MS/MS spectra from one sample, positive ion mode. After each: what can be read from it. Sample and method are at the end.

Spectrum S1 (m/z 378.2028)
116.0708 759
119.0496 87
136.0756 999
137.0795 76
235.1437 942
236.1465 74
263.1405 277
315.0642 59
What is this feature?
Tentatively Tyr-Val-Pro, CC(C)C(NC(=O)C(N)Cc1ccc(O)cc1)C(=O)N1CCCC1C(=O)O or a related isomer (C19H27N3O5, [M+H]+). Class: Carboxylic acids and derivatives. Confidence 0.52. It comes off at 1.7 min.
Assigned peaks: 116.0708 C5H10NO2+ | 119.0496 C8H7O+ | 136.0756 C8H10NO+ | 235.1437 C13H19N2O2+ (loss of C6H9NO3) | 263.1405 C14H19N2O3+ (loss of C5H9NO2)
Candidates for C19H27N3O5 [M+H]+, with the chance of each: Val-Tyr-Pro, CC(C)C(N)C(=O)NC(Cc1ccc(O)cc1)C(=O)N1CCCC1C(=O)O 0.27 | Tyr-Val-Pro, CC(C)C(NC(=O)C(N)Cc1ccc(O)cc1)C(=O)N1CCCC1C(=O)O 0.20 | none of these 0.53

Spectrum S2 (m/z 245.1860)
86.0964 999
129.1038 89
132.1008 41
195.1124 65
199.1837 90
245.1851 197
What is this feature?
Tentatively Leucylleucine, CC(C)CC(N)C(=O)NC(CC(C)C)C(=O)O or a related isomer (C12H24N2O3, [M+H]+). Class: Carboxylic acids and derivatives. Confidence 0.63. It comes off at 1.7 min.
Assigned peaks: 86.0964 C5H12N+ (loss of C7H13NO3) | 129.1038 C6H13N2O+ (loss of C6H12O2) | 132.1008 C6H14NO2+ (loss of C6H11NO) | 245.1851 precursor
Candidates for C12H24N2O3 [M+H]+, with the chance of each: Leucylleucine, CC(C)CC(N)C(=O)NC(CC(C)C)C(=O)O 0.50 | H-Leu-Ile-OH, CCC(C)C(NC(=O)C(N)CC(C)C)C(=O)O 0.07 | H-Ile-Leu-OH, CCC(C)C(N)C(=O)NC(CC(C)C)C(=O)O 0.04 | none of these 0.39

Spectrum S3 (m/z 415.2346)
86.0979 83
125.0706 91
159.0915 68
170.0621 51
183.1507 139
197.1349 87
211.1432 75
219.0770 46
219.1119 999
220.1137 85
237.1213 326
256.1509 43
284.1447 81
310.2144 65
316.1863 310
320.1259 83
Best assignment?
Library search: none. Candidate ion formulas, none certain: C22H31N4O4+ 0.13. By mass alone: 86.0979 C5H12N+. It comes off at 1.7 min.

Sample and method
Organism listed for the study: Escherichia coli
Instrument: maXis 4G
Preparation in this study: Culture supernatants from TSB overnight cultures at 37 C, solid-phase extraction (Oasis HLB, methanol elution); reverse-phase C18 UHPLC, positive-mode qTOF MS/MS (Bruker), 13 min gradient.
Extract: solid-phase extraction, methanol eluate
Material: culture supernatant
Medium: tryptic soy broth
Title: AMG Bloom Attack
